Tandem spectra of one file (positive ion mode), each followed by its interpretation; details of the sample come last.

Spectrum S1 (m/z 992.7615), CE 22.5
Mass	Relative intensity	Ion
290.311	5
300.059	6
335.320	5
575.874	6
650.644	100	C42H84NO3+
668.653	47	C42H86NO4+
776.867	6
ID: Best ion formula, uncertain: C54H106NO14+. Confidence 0.50. RT 11.3 min.

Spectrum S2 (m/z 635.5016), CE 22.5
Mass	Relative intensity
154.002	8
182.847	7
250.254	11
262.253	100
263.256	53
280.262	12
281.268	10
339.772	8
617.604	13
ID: Composition C37H72KO5+; not identified further. This ion alone may not settle the call. Much of the strong signal is not assigned to this ion. RT 11.2 min.

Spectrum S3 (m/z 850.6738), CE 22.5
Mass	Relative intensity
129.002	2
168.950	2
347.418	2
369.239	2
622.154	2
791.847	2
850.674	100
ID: Composition C48H93NNaO9+; not identified further. This ion alone may not settle the call. RT 11.3 min.

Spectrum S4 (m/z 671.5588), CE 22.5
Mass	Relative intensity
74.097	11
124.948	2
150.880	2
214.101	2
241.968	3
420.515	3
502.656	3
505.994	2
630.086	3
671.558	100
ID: Composition C41H76NaO5+; not identified further. This ion alone may not settle the call. RT 11.2 min.

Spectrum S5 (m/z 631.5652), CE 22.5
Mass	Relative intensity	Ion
81.070	10	C6H9+
83.086	10	C6H11+
83.920	8
88.009	9
95.086	10	C7H11+
97.101	9	C7H13+
109.102	9	C8H13+
181.172	9
631.567	100	C41H75O4+ (precursor)
ID: Best ion formula, uncertain: C41H75O4+. RT 11.3 min.

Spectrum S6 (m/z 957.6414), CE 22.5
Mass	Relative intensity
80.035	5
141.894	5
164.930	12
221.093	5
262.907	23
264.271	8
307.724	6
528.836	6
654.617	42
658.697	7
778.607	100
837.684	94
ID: Reads as salt cluster ion (H15NO31P7Na6K2+). Confidence 0.66. RT 11.2 min.

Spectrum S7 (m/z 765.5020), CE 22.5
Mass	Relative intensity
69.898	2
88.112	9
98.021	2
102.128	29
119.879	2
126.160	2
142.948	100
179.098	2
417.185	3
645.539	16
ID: Fragments with one fitting formula: 102.128 C6H16N+, 88.112 C5H14N+. RT 11.3 min.

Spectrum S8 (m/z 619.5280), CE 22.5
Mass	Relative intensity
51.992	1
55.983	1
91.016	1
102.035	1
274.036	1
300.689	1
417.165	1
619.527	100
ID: Composition C37H72NaO5+; not identified further. This ion alone may not settle the call. RT 11.2 min.

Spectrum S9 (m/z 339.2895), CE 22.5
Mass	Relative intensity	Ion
60.081	8
81.070	8	C6H9+
83.085	9	C6H11+
88.112	7
95.086	7	C7H11+
97.101	10	C7H13+
124.058	6
148.112	7
167.828	5
339.289	100	C21H39O3+ (precursor)
ID: Best ion formula, uncertain: C21H39O3+. May be an in-source fragment. Confidence 0.72. RT 11.3 min.

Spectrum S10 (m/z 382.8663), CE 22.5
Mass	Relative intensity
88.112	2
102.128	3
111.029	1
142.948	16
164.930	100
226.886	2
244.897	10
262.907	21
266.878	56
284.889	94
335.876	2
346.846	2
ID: Likely inorganic or metal-containing ion. Confidence 0.80. RT 11.3 min.

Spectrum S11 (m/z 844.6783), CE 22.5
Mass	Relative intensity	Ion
184.073	100	C5H15NO4P+
844.680	9	C48H95NO8P+ (precursor)
ID: Likely formula C48H94NO8P ([M+H]+, ion C48H95NO8P+). Class: Glycerophospholipids. A better scan would help confirm this. Confidence 0.75. RT 11.2 min.

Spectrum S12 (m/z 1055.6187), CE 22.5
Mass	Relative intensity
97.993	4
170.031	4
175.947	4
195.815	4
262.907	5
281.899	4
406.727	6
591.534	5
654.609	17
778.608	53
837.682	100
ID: Reads as salt cluster ion (C2H17NO32S2P6Na7K2+). Confidence 0.67. RT 11.2 min.

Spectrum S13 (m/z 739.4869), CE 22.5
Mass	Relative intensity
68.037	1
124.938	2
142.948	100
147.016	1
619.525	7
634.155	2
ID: Candidate ion formulas, none certain: C38H77O7P2S+ 0.18. RT 11.2 min.

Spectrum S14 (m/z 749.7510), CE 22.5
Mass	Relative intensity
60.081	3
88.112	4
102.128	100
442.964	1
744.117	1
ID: Fragments with one fitting formula: 102.128 C6H16N+. Candidate ion formulas, none certain: C48H97N2O3+ 0.28. RT 11.4 min.

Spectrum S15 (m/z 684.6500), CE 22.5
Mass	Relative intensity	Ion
67.885	1
87.999	1
88.112	100	C5H14N+
145.115	2
145.902	1
304.807	1
533.330	1
ID: Best ion formula, uncertain: C42H86NO5+. Confidence 0.58. RT 11.2 min.

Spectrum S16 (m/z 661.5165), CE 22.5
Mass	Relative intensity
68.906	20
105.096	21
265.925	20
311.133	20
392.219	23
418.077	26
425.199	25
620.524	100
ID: Composition C39H74KO5+; not identified further. This ion alone may not settle the call. Much of the strong signal is not assigned to this ion. RT 11.2 min.

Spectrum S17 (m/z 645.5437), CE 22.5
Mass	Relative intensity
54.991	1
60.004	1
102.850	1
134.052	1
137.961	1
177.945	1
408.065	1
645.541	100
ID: Composition C39H74NaO5+; not identified further. This ion alone may not settle the call. RT 11.3 min.

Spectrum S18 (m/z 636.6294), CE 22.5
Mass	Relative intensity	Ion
53.045	1
60.045	3
88.112	3
95.086	2
101.116	2
146.913	1
252.268	4
270.279	10	C17H36NO+
284.295	14	C18H38NO+
302.306	3
479.861	2
618.617	100	C41H80NO2+ (loss of H2O)
636.624	9	C41H82NO3+ (precursor)
ID: Tentatively the lipid Cer 41:1;O2 (C41H81NO3, [M+H]+). Confidence 0.53. RT 11.3 min.

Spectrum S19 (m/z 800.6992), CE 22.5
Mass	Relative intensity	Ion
60.045	4	C2H6NO+
67.990	4
68.959	3
74.985	3
146.986	4
184.074	5
215.886	3
284.294	14	C18H38NO+
302.306	4	C18H40NO2+
510.865	4
602.635	5
620.635	100	C41H82NO2+ (loss of C6H12O6)
638.646	31	C41H84NO3+ (loss of C6H10O5)
658.026	4
797.336	5
ID: Likely the lipid HexCer 41:0;O2 (C47H93NO8, [M+H]+). Confidence 0.76. RT 11.4 min.

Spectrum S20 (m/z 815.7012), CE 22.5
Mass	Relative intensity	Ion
86.096	1
91.232	2
184.073	100	C5H15NO4P+
815.692	1	C47H96N2O6P+ (precursor)
ID: Likely formula C47H95N2O6P ([M+H]+, ion C47H96N2O6P+). Confidence 0.90. RT 11.3 min.

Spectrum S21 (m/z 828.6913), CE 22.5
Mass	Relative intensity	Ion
71.086	2
170.954	2
184.073	22	C9H12O4+•
193.154	2
247.242	3
252.269	16	C17H34N+
264.268	100	C18H34N+
279.177	2
282.279	8	C18H36NO+
384.384	10	C24H50NO2+
403.752	2
618.616	17	C41H80NO2+
630.619	64	C42H80NO2+ (loss of C6H14O7)
632.632	12	C42H82NO2+ (loss of C6H12O7)
648.628	27	C42H82NO3+ (loss of C6H12O6)
810.674	13
ID: Likely formula C48H93NO9 ([M+H]+, ion C48H94NO9+). Class: Sphingolipids. Confidence 0.93. RT 11.2 min.

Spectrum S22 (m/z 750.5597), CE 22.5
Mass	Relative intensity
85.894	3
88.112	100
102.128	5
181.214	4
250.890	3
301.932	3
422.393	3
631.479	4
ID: Fragments with one fitting formula: 102.128 C6H16N+, 88.112 C5H14N+. RT 11.2 min.

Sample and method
Species: Homo sapiens
Instrument: Thermo Q Exactive Orbitrap
Material: HepG2 cells
Treatment: desaturase inhibitor
Time: 24 h
Strain: HepG2
Method: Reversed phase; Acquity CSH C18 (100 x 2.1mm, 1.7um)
Sample: variable: SDC_i
Project: Monophasic lipidomics extraction in cancer cell line
Repository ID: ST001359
